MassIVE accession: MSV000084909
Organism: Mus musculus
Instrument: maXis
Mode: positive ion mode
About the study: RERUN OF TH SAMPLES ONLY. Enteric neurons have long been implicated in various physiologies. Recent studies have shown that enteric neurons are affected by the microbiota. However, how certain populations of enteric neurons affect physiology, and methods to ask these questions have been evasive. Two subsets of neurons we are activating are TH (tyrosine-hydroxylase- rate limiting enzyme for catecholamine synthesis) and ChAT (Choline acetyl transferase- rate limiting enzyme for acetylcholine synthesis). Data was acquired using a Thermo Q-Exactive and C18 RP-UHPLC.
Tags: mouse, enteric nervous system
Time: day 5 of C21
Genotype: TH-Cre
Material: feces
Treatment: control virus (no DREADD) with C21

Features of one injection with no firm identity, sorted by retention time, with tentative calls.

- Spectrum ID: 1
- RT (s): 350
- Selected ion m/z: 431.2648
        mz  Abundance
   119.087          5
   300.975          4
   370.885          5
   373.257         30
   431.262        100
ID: Likely formula C20H40O8 ([M+Na]+, ion C20H40NaO8+). This scan alone may not settle the call.
Structure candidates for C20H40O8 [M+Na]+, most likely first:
CCCCCCCCOCCOCCOCCOCCOCCOCC(=O)O: 0.37
other: 0.63

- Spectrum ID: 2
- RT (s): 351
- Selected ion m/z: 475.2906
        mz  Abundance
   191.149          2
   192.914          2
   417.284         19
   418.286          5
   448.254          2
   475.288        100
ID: [M+Na]+ of C22H44O9; best candidate, uncertain: CCCCCCCCOCCOCCOCCOCCOCCOCCOCC(=O)O. This scan alone may not settle the call.
Structure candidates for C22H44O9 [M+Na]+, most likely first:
CCCCCCCCOCCOCCOCCOCCOCCOCCOCC(=O)O: 0.57
other: 0.43

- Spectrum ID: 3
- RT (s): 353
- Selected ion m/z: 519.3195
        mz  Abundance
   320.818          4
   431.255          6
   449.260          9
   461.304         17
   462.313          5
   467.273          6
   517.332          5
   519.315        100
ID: Ion formula probably C24H48NaO10+. This scan alone may not settle the call.

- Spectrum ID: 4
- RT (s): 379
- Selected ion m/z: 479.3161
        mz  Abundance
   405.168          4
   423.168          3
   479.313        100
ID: Composition C29H44NaO4+; not identified further. Another ion of the same compound would help confirm this.

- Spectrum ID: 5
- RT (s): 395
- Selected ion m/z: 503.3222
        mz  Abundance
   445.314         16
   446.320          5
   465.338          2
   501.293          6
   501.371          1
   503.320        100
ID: Likely formula C24H48O9 ([M+Na]+, ion C24H48NaO9+). This scan alone may not settle the call.
Structure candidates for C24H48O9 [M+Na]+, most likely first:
CCCCCCCCCCOCCOCCOCCOCCOCCOCCOCC(=O)O: 0.33
other: 0.67

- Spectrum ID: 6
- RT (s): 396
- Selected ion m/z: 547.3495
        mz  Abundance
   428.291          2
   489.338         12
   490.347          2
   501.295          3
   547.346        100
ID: Likely formula C26H52O10 ([M+Na]+, ion C26H52NaO10+). This scan alone may not settle the call.
Structure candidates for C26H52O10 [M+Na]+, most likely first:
CCCCCCCCCCOCCOCCOCCOCCOCCOCCOCCOCC(=O)O: 0.37
other: 0.63

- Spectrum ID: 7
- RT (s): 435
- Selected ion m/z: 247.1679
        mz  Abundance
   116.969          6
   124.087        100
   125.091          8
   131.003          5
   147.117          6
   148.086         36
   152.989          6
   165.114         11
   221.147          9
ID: Peaks explained: 148.086 C8H10N3+, 124.087 C6H10N3+. Ion formula probably C12H19N6+.

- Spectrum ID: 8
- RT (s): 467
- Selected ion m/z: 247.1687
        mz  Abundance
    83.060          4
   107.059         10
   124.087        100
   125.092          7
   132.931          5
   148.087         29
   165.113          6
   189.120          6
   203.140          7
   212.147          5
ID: Fragments: 148.087 C8H10N3+, 124.087 C6H10N3+. Ion formula probably C12H19N6+.

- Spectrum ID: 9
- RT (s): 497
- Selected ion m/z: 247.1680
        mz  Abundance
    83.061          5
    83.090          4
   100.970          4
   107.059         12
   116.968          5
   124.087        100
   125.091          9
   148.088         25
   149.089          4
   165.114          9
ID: Ion formula probably C12H19N6+. This scan alone may not settle the call.

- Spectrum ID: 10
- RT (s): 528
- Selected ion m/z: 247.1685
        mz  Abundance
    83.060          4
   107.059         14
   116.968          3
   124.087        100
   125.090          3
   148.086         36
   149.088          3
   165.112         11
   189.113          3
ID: Fragments: 148.086 C8H10N3+, 124.087 C6H10N3+, 107.059 C6H7N2+, 83.060 C4H7N2+. Ion formula probably C12H19N6+.

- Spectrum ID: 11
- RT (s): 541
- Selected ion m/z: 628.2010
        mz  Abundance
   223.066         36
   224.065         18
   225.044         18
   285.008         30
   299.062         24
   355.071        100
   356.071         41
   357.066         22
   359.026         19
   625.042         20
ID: Likely siloxane background ion.

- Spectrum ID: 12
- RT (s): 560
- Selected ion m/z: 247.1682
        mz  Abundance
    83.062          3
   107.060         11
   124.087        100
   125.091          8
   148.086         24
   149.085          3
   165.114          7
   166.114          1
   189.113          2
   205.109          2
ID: Assigned ions: 165.114 C8H13N4+, 148.086 C8H10N3+, 124.087 C6H10N3+, 107.060 C6H7N2+. Ion formula probably C12H19N6+.

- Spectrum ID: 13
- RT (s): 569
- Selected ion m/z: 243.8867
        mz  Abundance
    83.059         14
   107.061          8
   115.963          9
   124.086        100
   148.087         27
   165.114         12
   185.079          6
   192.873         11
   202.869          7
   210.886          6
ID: Not annotated.

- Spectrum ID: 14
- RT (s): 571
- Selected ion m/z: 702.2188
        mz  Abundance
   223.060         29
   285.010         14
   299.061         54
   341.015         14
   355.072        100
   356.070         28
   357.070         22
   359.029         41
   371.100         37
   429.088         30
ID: Likely siloxane background ion.

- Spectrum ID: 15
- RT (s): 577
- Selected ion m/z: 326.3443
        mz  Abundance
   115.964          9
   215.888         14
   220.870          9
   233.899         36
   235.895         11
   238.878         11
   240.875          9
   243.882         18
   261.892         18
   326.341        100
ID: Ion formula probably C21H44NO+. This scan alone may not settle the call. Much of the strong signal is not assigned to this ion.

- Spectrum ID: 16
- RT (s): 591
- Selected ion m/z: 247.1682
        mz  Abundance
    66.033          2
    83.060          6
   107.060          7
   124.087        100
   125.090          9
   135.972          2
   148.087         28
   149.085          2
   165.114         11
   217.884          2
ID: Assigned ions: 148.087 C8H10N3+, 124.087 C6H10N3+, 107.060 C6H7N2+. Ion formula probably C12H19N6+.

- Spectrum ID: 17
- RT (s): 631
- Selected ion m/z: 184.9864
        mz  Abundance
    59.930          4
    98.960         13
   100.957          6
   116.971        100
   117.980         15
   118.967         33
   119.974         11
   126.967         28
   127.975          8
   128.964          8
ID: Likely inorganic or metal-containing ion.

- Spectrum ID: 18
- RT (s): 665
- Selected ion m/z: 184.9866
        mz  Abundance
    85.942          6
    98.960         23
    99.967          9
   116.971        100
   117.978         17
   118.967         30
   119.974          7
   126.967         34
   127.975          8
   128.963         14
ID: Likely inorganic or metal-containing ion.

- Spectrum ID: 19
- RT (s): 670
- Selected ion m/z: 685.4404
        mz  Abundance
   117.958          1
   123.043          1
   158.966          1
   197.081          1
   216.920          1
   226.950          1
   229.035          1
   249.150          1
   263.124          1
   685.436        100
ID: Composition C42H63NaO4P+; not identified further. Another ion of the same compound would help confirm this.

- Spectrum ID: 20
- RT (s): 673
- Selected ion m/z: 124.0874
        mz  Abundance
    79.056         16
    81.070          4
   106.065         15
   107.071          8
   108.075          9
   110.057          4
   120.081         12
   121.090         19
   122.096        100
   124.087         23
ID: Ion formula probably C6H10N3+. This spectrum alone may not be enough to confirm it. Much of the strong signal is not assigned to this ion.

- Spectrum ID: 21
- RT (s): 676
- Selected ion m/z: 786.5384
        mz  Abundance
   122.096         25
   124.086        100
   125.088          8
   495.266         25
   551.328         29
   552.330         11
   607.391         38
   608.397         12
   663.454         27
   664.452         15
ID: Low-mass fragments fit 124.086 C6H10N3+, 122.096 C8H12N+.

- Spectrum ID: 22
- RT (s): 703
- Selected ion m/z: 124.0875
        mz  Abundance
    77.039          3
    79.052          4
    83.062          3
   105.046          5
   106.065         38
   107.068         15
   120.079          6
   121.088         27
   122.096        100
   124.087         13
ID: Ion formula probably C6H10N3+. This scan alone may not settle the call. Much of the strong signal is not assigned to this ion.

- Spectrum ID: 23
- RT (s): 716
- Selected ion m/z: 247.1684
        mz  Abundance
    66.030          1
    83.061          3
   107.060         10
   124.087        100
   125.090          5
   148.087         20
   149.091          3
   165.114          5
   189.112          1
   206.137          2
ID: Fragment formulas: 148.087 C8H10N3+, 124.087 C6H10N3+. Ion formula probably C12H19N6+.

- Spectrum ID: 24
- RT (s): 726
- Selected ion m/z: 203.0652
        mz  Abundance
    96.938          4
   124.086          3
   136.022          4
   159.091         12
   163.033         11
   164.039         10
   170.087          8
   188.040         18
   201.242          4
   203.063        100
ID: Composition C11H11N2S+; not identified further. This scan alone may not settle the call.

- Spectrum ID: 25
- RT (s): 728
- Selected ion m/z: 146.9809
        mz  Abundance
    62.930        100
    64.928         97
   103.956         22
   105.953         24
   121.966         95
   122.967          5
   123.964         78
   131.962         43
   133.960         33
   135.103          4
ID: Likely inorganic or metal-containing ion.

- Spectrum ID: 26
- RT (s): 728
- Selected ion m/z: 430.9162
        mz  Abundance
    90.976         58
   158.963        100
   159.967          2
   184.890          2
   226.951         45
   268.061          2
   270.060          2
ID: Likely salt cluster ion: C6H6O12Na7+.

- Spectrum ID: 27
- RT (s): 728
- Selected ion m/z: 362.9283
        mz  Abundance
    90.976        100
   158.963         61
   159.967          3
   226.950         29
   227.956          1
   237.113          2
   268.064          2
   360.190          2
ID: Likely salt cluster ion: C5H5O10Na6+.

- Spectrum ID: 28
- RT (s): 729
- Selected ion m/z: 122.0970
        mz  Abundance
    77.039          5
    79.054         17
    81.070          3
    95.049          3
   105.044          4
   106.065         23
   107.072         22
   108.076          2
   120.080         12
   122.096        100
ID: Fragments: 106.065 C7H8N+, 79.054 C6H7+. Likely formula C8H11N ([M+H]+, ion C8H12N+).
Structure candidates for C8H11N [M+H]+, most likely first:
2,4,6-Trimethylpyridine, Cc1cc(C)nc(C)c1: 0.21
3,5-Xylidine, Cc1cc(C)cc(N)c1: 0.04
2,3-Xylidine, Cc1cccc(N)c1C: 0.03
2,4-Dimethylaniline, Cc1ccc(N)c(C)c1: 0.03
other: 0.69

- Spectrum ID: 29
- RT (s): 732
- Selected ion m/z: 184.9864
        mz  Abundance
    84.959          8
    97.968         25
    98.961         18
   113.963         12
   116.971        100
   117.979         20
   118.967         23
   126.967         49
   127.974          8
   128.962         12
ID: Likely inorganic or metal-containing ion.

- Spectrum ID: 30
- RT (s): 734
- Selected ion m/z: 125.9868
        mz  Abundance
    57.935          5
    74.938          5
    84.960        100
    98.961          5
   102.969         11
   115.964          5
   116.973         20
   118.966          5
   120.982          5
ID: Likely inorganic or metal-containing ion.

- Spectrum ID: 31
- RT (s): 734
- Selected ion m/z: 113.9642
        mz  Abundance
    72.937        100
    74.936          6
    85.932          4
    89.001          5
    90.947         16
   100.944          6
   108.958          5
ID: Likely inorganic or metal-containing ion.

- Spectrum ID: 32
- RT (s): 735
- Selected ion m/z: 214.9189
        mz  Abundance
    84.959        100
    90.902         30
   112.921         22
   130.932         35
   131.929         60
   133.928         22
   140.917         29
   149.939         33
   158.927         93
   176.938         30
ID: Likely inorganic or metal-containing ion.

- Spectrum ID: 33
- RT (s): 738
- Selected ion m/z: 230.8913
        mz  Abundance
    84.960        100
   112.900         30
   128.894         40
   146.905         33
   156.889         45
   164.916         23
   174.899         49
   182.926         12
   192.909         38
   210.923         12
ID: Likely inorganic or metal-containing ion.

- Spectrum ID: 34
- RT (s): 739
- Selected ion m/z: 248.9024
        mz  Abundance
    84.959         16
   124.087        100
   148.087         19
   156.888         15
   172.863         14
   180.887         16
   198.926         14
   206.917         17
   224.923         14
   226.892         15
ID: Likely inorganic or metal-containing ion.
